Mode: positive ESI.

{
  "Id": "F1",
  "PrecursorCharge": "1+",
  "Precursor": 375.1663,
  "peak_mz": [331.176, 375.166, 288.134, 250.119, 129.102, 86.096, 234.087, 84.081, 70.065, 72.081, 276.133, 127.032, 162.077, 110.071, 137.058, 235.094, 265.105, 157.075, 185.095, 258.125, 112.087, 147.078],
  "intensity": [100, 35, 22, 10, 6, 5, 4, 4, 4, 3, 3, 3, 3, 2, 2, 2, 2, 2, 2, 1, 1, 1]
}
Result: Precursor loses CO2 to 331.176. Low-mass fragments fit 129.102 C6H13N2O+. Ranked ion formulas (unconfirmed): C18H23N4O5+, score 0.28. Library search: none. Retention time: 0.8 min.

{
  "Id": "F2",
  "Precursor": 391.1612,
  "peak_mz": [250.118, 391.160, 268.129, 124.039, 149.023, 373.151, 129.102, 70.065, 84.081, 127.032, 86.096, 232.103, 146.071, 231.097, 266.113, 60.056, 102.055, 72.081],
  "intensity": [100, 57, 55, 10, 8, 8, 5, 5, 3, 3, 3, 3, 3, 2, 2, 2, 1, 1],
  "assignment": ["C12H16N3O3+", "C18H23N4O6+ (precursor)", "C12H18N3O4+", "C6H6NO2+", "C8H5O3+", "C18H21N4O5+", "C6H13N2O+", "C4H8N+", "", "", "", "", "", "", "", "", "", ""]
}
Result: Tentative composition C18H23N4O6+. (p = 0.75). Retention time: 0.8 min.

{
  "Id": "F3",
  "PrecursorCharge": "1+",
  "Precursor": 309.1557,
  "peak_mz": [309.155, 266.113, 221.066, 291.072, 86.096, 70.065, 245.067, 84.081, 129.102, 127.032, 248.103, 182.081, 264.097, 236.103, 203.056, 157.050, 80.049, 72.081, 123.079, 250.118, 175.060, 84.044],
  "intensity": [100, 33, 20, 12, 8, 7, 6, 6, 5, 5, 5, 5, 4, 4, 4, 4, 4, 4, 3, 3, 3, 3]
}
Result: Low-mass fragments fit 129.102 C6H13N2O+, 86.096 C5H12N+, 84.081 C5H10N+, 84.044 C4H6NO+, 80.049 C5H6N+, 72.081 C4H10N+, 70.065 C4H8N+. Commonly read as 86.096 (leucine or isoleucine immonium), 84.081 (lysine or pipecolate immonium), 70.065 (proline immonium), though other structures fit. No formula scored well. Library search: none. Retention time: 0.9 min.

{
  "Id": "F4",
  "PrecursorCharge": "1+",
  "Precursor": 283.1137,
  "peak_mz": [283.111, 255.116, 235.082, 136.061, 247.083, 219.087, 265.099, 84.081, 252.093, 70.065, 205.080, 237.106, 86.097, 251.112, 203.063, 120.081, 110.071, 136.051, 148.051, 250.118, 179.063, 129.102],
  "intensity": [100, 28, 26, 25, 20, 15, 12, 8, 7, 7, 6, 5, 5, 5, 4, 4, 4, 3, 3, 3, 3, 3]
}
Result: Low-mass fragments fit 136.061 C5H6N5+, 110.071 C5H8N3+, 70.065 C4H8N+. Commonly read as 136.061 (protonated adenine), 70.065 (proline immonium), though other structures fit. No formula scored well. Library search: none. Retention time: 0.9 min.

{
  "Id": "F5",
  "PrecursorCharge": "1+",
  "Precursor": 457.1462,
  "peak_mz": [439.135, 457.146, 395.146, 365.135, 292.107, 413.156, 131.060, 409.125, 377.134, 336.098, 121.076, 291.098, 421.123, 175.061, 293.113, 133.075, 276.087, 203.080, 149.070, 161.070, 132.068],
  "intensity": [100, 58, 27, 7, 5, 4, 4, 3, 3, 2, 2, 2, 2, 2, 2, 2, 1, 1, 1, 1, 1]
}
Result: Precursor loses H2O to 439.135. No formula scored well. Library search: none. Retention time: 0.9 min.

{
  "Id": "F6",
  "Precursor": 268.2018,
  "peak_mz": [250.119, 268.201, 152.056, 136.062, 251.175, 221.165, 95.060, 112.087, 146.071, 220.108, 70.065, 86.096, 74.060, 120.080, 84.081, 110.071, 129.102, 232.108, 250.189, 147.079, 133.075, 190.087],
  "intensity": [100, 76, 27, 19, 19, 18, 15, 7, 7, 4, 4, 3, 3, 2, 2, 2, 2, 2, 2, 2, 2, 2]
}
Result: Tentative composition C14H26N3O2+. This spectrum alone may not be enough to confirm it. Retention time: 0.9 min.

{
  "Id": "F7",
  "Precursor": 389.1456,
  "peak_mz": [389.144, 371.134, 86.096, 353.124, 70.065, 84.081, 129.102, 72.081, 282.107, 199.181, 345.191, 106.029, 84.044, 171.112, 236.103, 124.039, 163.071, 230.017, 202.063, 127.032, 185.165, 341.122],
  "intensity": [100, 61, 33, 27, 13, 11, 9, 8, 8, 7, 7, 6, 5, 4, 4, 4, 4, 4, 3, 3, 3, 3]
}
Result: Precursor loses H2O to 371.134, 2 H2O to 353.124. Low-mass fragments fit 171.112 C8H15N2O2+, 129.102 C6H13N2O+, 124.039 C6H6NO2+, 86.096 C5H12N+, 84.081 C5H10N+, 84.044 C4H6NO+, 72.081 C4H10N+, 70.065 C4H8N+. Commonly read as 86.096 (leucine or isoleucine immonium), 84.081 (lysine or pipecolate immonium), 70.065 (proline immonium), though other structures fit. Ranked ion formulas (unconfirmed): C18H21N4O6+, score 0.46. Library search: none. Retention time: 0.9 min.

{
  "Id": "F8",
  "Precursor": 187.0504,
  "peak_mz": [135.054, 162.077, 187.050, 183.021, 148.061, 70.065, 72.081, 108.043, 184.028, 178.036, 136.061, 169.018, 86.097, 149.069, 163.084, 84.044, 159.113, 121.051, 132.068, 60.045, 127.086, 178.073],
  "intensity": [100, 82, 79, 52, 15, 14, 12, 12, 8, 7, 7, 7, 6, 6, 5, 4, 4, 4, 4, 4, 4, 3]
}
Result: The ion is C10H7N2O2+. This scan alone may not settle the call. Some main peaks are unassigned, so the spectrum may be mixed. Retention time: 1.0 min.

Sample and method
Source given for the study: environmental samples
Instrument: Q Exactive
Preparation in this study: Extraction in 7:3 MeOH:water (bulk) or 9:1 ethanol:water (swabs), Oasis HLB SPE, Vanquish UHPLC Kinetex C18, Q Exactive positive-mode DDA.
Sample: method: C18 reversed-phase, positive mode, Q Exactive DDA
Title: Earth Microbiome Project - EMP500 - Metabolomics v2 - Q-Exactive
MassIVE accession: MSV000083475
